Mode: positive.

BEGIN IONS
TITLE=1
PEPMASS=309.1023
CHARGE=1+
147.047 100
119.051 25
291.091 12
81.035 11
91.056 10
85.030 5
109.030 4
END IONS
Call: Precursor loses H2O to 291.091. By mass alone: 81.035 C5H5O+. Formula: undetermined. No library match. tR 5.4 min.

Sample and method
Source: Mus musculus
Acquired on: Q Exactive
Project: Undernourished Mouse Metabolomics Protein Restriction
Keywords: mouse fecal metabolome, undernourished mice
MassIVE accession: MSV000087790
